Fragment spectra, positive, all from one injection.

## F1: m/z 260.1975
above 50% of base peak:
84.081 [C5H10N+] / 86.097 [C5H12N+]
15-50%:
129.102 [C6H13N2O+] / 130.050 [C5H8NO3+] / 130.086 [C6H12NO2+] / 147.077 [C5H11N2O3+] / 147.113 [C6H15N2O2+] / 260.198 [C12H26N3O3+ precursor]
below 15%:
69.070 / 70.066 [C4H8N+] / 72.081 / 84.045 [C4H6NO+] / 86.060 / 101.071 / 101.107 [C5H13N2+] / 127.087 [C6H11N2O+] / 132.102 / 143.118 [C7H15N2O+] / 155.082 / 171.113 / 242.187 / 243.135 / 243.171 [C12H23N2O3+]
Assignment: Likely H-Lys-Leu-OH, CC(C)CC(NC(=O)C(N)CCCCN)C(=O)O or a close isomer (C12H25N3O3, [M+H]+). Retention 0.6 min.
Ranked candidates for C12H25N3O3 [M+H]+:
- Lysyl-Isoleucine, CCC(C)C(NC(=O)C(N)CCCCN)C(=O)O (9%)
- isoleucyl-lysine, CCC(C)C(N)C(=O)NC(CCCCN)C(=O)O (5%)
- H-Lys-Leu-OH, CC(C)CC(NC(=O)C(N)CCCCN)C(=O)O (5%)
- 6-amino-2-(2-aminohexanoylamino)hexanoic acid, CCCCC(N)C(=O)NC(CCCCN)C(=O)O (3%)
- none of these (78%)

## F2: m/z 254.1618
above 50% of base peak:
195.113 [C10H15N2O2+] / 254.162 [C11H20N5O2+ precursor]
15-50%:
194.129 [C10H16N3O+]
below 15%:
70.066 / 98.060 / 110.072 / 125.071 / 167.118 [C9H15N2O+] / 237.135 [C11H17N4O2+]
Assignment: Tentatively Verpacamide A, NC(N)=NCCCC1NC(=O)C2CCCN2C1=O or a related isomer (C11H19N5O2, [M+H]+). Retention 0.7 min.
Ranked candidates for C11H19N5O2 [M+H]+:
- Verpacamide A, NC(N)=NCCCC1NC(=O)C2CCCN2C1=O (60%)
- none of these (40%)

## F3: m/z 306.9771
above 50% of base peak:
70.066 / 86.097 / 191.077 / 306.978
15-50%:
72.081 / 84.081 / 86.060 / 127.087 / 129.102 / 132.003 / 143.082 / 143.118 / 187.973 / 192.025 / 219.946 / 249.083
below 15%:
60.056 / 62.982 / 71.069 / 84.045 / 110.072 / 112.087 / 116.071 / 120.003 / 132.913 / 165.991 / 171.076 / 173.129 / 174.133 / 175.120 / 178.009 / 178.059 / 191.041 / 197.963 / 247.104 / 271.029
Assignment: Small ions: 86.097 C5H12N+, 86.060 C4H8NO+, 84.081 C5H10N+, 84.045 C4H6NO+, 72.081 C4H10N+, 70.066 C4H8N+. Often a marker: 86.097 (leucine or isoleucine immonium), 84.081 (lysine or pipecolate immonium), 70.066 (proline immonium); isomers are possible. No formula scored well. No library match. Retention 0.6 min.

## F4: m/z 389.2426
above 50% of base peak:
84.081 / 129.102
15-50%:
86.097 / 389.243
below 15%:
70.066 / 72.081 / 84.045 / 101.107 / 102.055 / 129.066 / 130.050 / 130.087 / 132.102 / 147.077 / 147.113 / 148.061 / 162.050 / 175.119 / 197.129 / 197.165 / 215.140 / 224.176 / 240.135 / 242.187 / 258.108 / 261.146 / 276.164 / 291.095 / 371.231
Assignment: Small ions: 147.077 C5H11N2O3+, 130.050 C5H8NO3+, 129.102 C6H13N2O+, 86.097 C5H12N+, 84.081 C5H10N+, 70.066 C4H8N+. Often a marker: 86.097 (leucine or isoleucine immonium), 84.081 (lysine or pipecolate immonium); isomers are possible. No formula scored well. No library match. Retention 0.7 min.

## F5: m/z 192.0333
above 50% of base peak:
146.027 [C5H8NO2S+]
15-50%:
88.039 [C3H6NO2+] / 100.022 [C4H6NS+]
below 15%:
58.996 [C2H3S+] / 86.990 [C3H3OS+] / 105.001 [C3H5O2S+] / 129.001 / 175.006 / 192.033 [C6H10NO4S+ precursor]
Assignment: [M+H]+ of C6H9NO4S; best candidate, uncertain: 2-methyl-1,3-thiazolidine-2,4-dicarboxylic acid, CC1(C(=O)O)NC(C(=O)O)CS1. Retention 0.8 min.
Ranked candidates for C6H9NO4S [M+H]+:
- 2-methyl-1,3-thiazolidine-2,4-dicarboxylic acid, CC1(C(=O)O)NC(C(=O)O)CS1 (50%)
- 2-(carboxymethyl)-1,3-thiazolidine-4-carboxylic acid, O=C(O)CC1NC(C(=O)O)CS1 (8%)
- 2-methyl-1,3-thiazolidine-2,5-dicarboxylic acid, CC1(C(=O)O)NCC(C(=O)O)S1 (5%)
- thiomorpholine-3,5-dicarboxylic acid, O=C(O)C1CSCC(C(=O)O)N1 (4%)
- none of these (33%)

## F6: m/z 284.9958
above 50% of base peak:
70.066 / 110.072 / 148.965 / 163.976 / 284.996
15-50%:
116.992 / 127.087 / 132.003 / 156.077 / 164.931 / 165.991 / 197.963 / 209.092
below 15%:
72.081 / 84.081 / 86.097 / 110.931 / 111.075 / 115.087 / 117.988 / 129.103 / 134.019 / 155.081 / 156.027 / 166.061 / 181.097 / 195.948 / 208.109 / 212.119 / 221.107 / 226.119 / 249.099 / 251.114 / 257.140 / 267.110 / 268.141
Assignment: Small ions: 84.081 C5H10N+, 72.081 C4H10N+, 70.066 C4H8N+. Often a marker: 70.066 (proline immonium); isomers are possible. No formula scored well. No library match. Retention 0.6 min.

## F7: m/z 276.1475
above 50% of base peak:
84.045 [C4H6NO+] / 86.097 [C5H12N+] / 230.139 [C11H20NO4+] / 258.133 / 276.146 [C12H22NO6+ precursor]
15-50%:
72.081 [C4H10N+] / 84.081 [C5H10N+] / 88.040 [C3H6NO2+] / 102.037 / 129.102 / 130.050 [C5H8NO3+] / 132.102 [C6H14NO2+] / 143.118 / 147.077 / 159.077 / 173.129 / 212.128 [C11H18NO3+] / 241.083 / 258.109 / 259.147
below 15%:
60.045 [C2H6NO+] / 69.034 [C4H5O+] / 85.029 [C4H5O2+] / 97.028 [C5H5O2+] / 102.055 [C4H8NO2+] / 117.066 / 127.039 [C6H7O3+] / 129.066 / 130.086 [C6H12NO2+] / 141.066 / 143.058 / 144.102 [C7H14NO2+] / 145.061 / 161.069 / 210.113 [C11H16NO3+] / 248.150 [C11H22NO5+]
Assignment: Tentative composition C12H22NO6+. Retention 0.7 min.

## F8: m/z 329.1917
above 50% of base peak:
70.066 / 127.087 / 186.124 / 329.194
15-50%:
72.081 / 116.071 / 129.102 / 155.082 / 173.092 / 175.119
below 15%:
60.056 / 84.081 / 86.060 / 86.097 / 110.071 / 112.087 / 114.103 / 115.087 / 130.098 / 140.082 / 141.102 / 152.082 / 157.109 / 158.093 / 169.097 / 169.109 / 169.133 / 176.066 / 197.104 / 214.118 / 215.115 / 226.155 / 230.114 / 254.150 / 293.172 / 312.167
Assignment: Small ions: 158.093 C6H12N3O2+, 129.102 C6H13N2O+, 127.087 C6H11N2O+, 116.071 C5H10NO2+, 114.103 C5H12N3+, 112.087 C5H10N3+, 86.097 C5H12N+, 84.081 C5H10N+, 72.081 C4H10N+, 70.066 C4H8N+. Often a marker: 70.066 (proline immonium); isomers are possible. No formula scored well. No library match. Retention 0.7 min.

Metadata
Sample origin: Bacteroides thetaiotaomicron
Acquired on: Q Exactive
Preparation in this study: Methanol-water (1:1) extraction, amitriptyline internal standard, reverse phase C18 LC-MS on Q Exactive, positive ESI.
Medium: diluted BHI
Strain: VPI-5482
Setting: anaerobic
Method: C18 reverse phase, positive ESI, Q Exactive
Treatment: phloretin
Extract: methanol-water (1:1)
Material: culture supernatant
Dose: 50 uL
Time: 24 h
Title: Bacteroides thetaiotaomicron
